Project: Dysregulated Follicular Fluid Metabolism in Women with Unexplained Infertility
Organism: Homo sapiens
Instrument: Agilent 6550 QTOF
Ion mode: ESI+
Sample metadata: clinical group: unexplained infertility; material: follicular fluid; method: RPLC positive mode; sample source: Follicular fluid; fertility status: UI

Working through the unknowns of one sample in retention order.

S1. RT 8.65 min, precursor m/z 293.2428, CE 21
105.0695 / 22 [C8H9+]
107.0842 / 83 [C8H11+]
109.1001 / 100 [C8H13+]
111.1160 / 24 [C8H15+]
119.0847 / 44 [C9H11+]
121.0996 / 82 [C9H13+]
123.0792 / 26 [C8H11O+]
123.1155 / 66 [C9H15+]
133.0993 / 86
135.1151 / 34 [C10H15+]
137.1290 / 33
147.1126 / 21 [C6H15N2O2+]
149.1329 / 20
165.1613 / 23
175.1436 / 20 [C8H19N2O2+]
179.1425 / 22 [C12H19O+]
184.1105 / 22
219.2089 / 22
Annotation: Tentatively Edetol, CC(O)CN(CCN(CC(C)O)CC(C)O)CC(C)O (C14H32N2O4, [M+H]+). This scan alone may not settle the call.
Possible structures for C14H32N2O4 [M+H]+ (probability): Edetol, CC(O)CN(CCN(CC(C)O)CC(C)O)CC(C)O 64%; something else 36%

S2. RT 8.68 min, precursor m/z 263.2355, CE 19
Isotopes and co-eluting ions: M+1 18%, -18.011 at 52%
105.0679 / 21
107.0850 / 56 [C8H11+]
109.1005 / 79 [C8H13+]
111.0808 / 23 [C7H11O+]
119.0848 / 54 [C9H11+]
121.1010 / 60 [C9H13+]
123.1148 / 53
124.1196 / 20
127.1100 / 46 [C8H15O+]
133.1003 / 25 [C10H13+]
135.1154 / 30 [C10H15+]
137.1311 / 38 [C10H17+]
147.1142 / 34
149.1305 / 19
161.1327 / 36
163.1468 / 19 [C12H19+]
245.2235 / 92
263.2354 / 100 [C18H31O+ precursor]
Annotation: Likely formula C18H32O2 ([M+H-H2O]+, ion C18H31O+). This scan alone may not settle the call.

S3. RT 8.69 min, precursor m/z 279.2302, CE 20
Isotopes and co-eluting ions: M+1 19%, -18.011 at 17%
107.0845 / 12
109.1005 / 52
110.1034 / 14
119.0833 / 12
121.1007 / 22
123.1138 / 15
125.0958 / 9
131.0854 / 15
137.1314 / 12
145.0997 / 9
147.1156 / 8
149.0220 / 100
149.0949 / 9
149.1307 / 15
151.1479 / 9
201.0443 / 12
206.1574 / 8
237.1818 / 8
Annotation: Ion formula C18H31O2+; adduct and structure open. Much of the strong signal is not assigned to this ion.

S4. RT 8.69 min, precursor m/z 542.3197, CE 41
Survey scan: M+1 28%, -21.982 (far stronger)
104.1061 / 100 [C5H14NO+]
105.0694 / 86 [C8H9+]
105.1094 / 10
106.0702 / 12
109.0970 / 9
121.0632 / 24 [C8H9O+]
124.9953 / 15
131.0857 / 13 [C10H11+]
133.0840 / 9
146.9810 / 21 [C2H5NaO4P+]
147.0779 / 14 [C8H12NaO+]
150.0494 / 11
166.0590 / 16
169.1028 / 10
181.0242 / 10
184.0719 / 71
209.1130 / 8 [C10H18NaO3+]
366.1466 / 9
Annotation: Probably LPC 18:2, C26H50NO7P, as [M+Na]+. Another ion of the same compound would help confirm this.

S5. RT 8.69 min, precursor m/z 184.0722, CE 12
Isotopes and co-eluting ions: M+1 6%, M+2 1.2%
104.1093 / 3
124.9996 / 33 [C2H6O4P+ (C3H9N lost)]
125.1349 / 1
127.0236 / 1
127.0747 / 2
141.0667 / 3 [C4H14O3P+ (HNCO lost)]
165.1420 / 1
166.0596 / 3
168.0940 / 4
184.0716 / 100 [C5H15NO4P+ precursor]
Annotation: Ion formula C5H15NO4P+; adduct and structure open. This scan alone may not settle the call.

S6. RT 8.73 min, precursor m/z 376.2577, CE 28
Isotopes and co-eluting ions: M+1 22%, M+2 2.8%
126.0522 / 5
134.0701 / 3 [C7H8N3+]
136.0574 / 5
209.1276 / 28 [C11H17N2O2+]
210.1113 / 10 [C11H16NO3+]
210.1369 / 7
218.1269 / 15 [C12H16N3O+]
219.1107 / 7 [C12H15N2O2+]
257.1624 / 4 [C16H21N2O+]
275.1728 / 10 [C16H23N2O2+]
276.1744 / 4
292.1618 / 5
292.1988 / 48 [C16H26N3O2+ (C5H8O lost)]
293.1871 / 26
302.1843 / 57 [C17H24N3O2+ (C4H10O lost)]
303.1849 / 10
358.2397 / 4
376.2572 / 100 [C21H34N3O3+ precursor]
Annotation: Tentatively CC(C)(C)C(=O)Nc1cc(NC(=O)C(C)(C)C)cc(NC(=O)C(C)(C)C)c1 (C21H33N3O3, [M+H]+). Class: Benzene and substituted derivatives.
Possible structures for C21H33N3O3 [M+H]+ (probability): CC(C)(C)C(=O)Nc1cc(NC(=O)C(C)(C)C)cc(NC(=O)C(C)(C)C)c1 50%; something else 50%

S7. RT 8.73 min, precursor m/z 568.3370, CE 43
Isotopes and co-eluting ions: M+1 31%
104.1065 / 84 [C5H14NO+]
105.0686 / 18 [C8H9+]
119.0838 / 5 [C9H11+]
124.9992 / 43 [C2H6O4P+]
146.9804 / 3
166.0630 / 5
175.1106 / 2
184.0718 / 100 [C5H15NO4P+]
301.1368 / 2
Annotation: Likely formula C30H50NO7P ([M+H]+, ion C30H51NO7P+). Class: Glycerophospholipids.

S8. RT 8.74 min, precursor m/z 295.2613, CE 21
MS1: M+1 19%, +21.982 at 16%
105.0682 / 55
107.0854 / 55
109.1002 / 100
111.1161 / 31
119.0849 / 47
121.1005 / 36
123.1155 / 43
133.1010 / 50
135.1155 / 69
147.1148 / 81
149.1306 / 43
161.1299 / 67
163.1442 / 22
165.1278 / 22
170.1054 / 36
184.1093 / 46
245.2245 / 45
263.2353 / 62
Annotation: Tentatively the lipid FA 18:2 methyl ester (C19H34O2, [M+H]+).

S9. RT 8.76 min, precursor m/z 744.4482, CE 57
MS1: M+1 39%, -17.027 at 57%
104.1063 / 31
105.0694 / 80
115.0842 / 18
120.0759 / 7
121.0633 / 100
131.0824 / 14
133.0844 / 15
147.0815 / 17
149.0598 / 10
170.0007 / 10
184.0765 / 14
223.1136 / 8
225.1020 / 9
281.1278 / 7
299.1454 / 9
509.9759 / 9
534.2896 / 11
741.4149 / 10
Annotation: Small ions: 105.0694 C8H9+, 104.1063 C5H14NO+. Possible markers: 104.1063 (choline).

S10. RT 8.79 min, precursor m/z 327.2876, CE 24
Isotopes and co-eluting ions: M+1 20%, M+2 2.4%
101.0591 / 20 [C5H9O2+]
105.0686 / 47 [C8H9+]
107.0837 / 19
109.1007 / 100 [C8H13+]
111.0784 / 24
111.1152 / 49 [C8H15+]
119.0851 / 51 [C9H11+]
121.1010 / 46 [C9H13+]
122.1012 / 28
123.0788 / 39 [C8H11O+]
124.1189 / 18
133.1001 / 100 [C10H13+]
137.0953 / 23 [C9H13O+]
137.1315 / 21 [C10H17+]
141.0892 / 24 [C8H13O2+]
147.1157 / 38 [C11H15+]
153.0889 / 21
163.1492 / 20
Annotation: Tentative composition C20H39O3+.

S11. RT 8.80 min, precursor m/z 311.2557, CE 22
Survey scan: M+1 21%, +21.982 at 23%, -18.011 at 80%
105.0675 / 27
107.0840 / 27 [C8H11+]
109.1006 / 100 [C8H13+]
111.0800 / 22 [C7H11O+]
117.0687 / 15 [C9H9+]
119.0847 / 39 [C9H11+]
121.1006 / 55 [C9H13+]
123.1149 / 47
131.0828 / 19
133.1005 / 38 [C10H13+]
135.1152 / 72 [C10H15+]
137.1320 / 30 [C10H17+]
141.1247 / 29
145.0999 / 32 [C11H13+]
149.0948 / 24 [C10H13O+]
149.1294 / 32
153.0889 / 20
261.2184 / 21
Annotation: Tentative composition C19H35O3+. This scan alone may not settle the call.

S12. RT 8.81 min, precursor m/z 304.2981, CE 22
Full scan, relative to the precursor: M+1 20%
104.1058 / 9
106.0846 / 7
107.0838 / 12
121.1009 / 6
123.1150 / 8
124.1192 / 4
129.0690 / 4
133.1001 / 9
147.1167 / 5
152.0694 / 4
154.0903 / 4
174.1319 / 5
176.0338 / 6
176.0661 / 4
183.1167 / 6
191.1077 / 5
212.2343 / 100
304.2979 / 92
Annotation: Ion formula C21H38N+; adduct and structure open. This scan alone may not settle the call. Much of the strong signal is not assigned to this ion.

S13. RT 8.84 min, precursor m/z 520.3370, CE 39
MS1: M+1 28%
104.1068 / 79 [C5H14NO+]
124.9991 / 16 [C2H6O4P+]
146.9810 / 5
163.0142 / 3
166.0620 / 8 [C5H13NO3P+]
184.0726 / 100 [C5H15NO4P+]
185.0712 / 2
Annotation: Likely formula C26H50NO7P ([M+H]+, ion C26H51NO7P+). Class: Glycerophospholipids.

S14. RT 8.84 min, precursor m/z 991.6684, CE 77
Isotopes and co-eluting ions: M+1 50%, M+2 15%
104.1054 / 100 [C5H14NO+]
105.1104 / 28
124.9979 / 67 [C4HN2O3+]
184.0708 / 91
Annotation: Probably LPC 16:0, C24H50NO7P, as [2M+H]+. Another ion of the same compound would help confirm this.

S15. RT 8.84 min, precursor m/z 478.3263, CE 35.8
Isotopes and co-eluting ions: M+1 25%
106.9871 / 17
109.1002 / 31 [C8H13+]
116.0425 / 12
117.0659 / 13
123.1175 / 20
125.0008 / 75
159.0794 / 9 [C11H11O+]
163.0138 / 100 [C5H8O4P+]
166.0612 / 58 [C5H13NO3P+]
181.0253 / 60 [C5H10O5P+]
190.0054 / 16
257.1522 / 8 [C17H21O2+]
273.1413 / 8
283.2598 / 26
313.2724 / 8 [C19H37O3+]
419.2450 / 16
420.2424 / 8
478.3242 / 25 [C24H49NO6P+ precursor]
Annotation: Tentatively the lipid LPC 16:0 (C24H50NO7P, [M+H-H2O]+). Another ion of the same compound would help confirm this.
